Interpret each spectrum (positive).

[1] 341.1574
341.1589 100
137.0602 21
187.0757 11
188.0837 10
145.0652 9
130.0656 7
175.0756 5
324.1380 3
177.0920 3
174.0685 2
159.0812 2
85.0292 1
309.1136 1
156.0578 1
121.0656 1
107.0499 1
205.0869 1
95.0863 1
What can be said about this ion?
Ion formula probably C15H26NaO7+. Another ion of the same compound would help confirm this. (p = 0.69). RT = 682 s.
Peak formulas, by exact mass: 341.1589 precursor | 205.0869 C12H13O3+ | 188.0837 C12H12O2+• | 187.0757 C12H11O2+ | 177.0920 C11H13O2+ | 175.0756 C11H11O2+ | 174.0685 C11H10O2+• | 159.0812 C11H11O+ | 145.0652 C10H9O+ | 137.0602 C8H9O2+ | 121.0656 C8H9O+ | 107.0499 C7H7O+ | 95.0863 C7H11+ | 85.0292 C4H5O2+

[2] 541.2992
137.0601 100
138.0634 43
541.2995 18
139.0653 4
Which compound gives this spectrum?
C26H46NaO10+; most likely C26H46O10 as [M+Na]+. No structure assigned. A better scan would help confirm this. (p = 0.80). RT = 686 s.
Peak formulas, by exact mass: 541.2995 precursor | 137.0601 C8H9O2+

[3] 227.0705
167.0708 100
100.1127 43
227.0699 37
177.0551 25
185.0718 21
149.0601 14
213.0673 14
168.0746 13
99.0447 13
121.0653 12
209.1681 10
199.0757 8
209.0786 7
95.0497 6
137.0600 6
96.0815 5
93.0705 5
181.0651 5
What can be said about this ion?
Ion formula probably C14H11O3+. RT = 690 s

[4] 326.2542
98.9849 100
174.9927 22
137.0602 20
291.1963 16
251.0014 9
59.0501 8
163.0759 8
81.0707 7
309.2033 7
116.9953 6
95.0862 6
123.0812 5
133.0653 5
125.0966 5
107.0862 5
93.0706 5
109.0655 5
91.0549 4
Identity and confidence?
By mass alone: 125.0966 C8H13O+, 123.0812 C8H11O+, 107.0862 C8H11+, 95.0862 C7H11+, 81.0707 C6H9+. RT = 699 s

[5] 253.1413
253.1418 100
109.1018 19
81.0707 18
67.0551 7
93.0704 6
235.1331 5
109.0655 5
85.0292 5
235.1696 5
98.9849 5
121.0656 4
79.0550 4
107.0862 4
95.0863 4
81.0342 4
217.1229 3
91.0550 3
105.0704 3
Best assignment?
Ion formula probably C12H22NaO4+. This spectrum alone may not be enough to confirm it. (p = 0.76). RT = 700 s.
Peak formulas, by exact mass: 253.1418 precursor | 121.0656 C8H9O+ | 109.1018 C8H13+ | 109.0655 C7H9O+ | 107.0862 C8H11+ | 105.0704 C8H9+ | 95.0863 C7H11+ | 93.0704 C7H9+ | 91.0550 C7H7+ | 85.0292 C4H5O2+ | 81.0707 C6H9+ | 81.0342 C5H5O+ | 79.0550 C6H7+ | 67.0551 C5H7+

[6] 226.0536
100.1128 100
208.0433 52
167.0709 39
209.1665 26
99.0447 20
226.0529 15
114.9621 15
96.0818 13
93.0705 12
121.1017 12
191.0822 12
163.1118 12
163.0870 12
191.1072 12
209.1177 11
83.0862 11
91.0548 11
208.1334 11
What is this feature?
Mass differences fit H2O to 208.0433. By mass alone: 99.0447 C5H7O2+, 93.0705 C7H9+, 91.0548 C7H7+, 83.0862 C6H11+. RT = 702 s

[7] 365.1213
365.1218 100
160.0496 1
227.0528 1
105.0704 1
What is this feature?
C16H22NaO8+; most likely C16H22O8 as [M+Na]+. No structure assigned. (p = 0.78). RT = 723 s.
Peak formulas, by exact mass: 365.1218 precursor | 227.0528 C8H12NaO6+ | 160.0496 C8H9NaO2+• | 105.0704 C8H9+

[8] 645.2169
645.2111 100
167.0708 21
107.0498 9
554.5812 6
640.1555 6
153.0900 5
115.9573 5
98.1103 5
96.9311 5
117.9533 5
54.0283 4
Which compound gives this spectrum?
Formula candidates: C35H37F3KN2O2S+ (score 0.77, explains 47%). If right, neutral C35H37F3N2O2S, [M+K]+. Under C35H37F3KN2O2S+: assigned ions: 167.0708 C7H13F2S+, 153.0900 C7H12F3+, 117.9533 CH2FKNS+, 115.9573 CH3KNOS+, 107.0498 C7H7O+. RT = 731 s

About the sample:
Organism or sample type: Cyrtopodium glutiniferum
Instrument: Q Exactive Plus
Preparation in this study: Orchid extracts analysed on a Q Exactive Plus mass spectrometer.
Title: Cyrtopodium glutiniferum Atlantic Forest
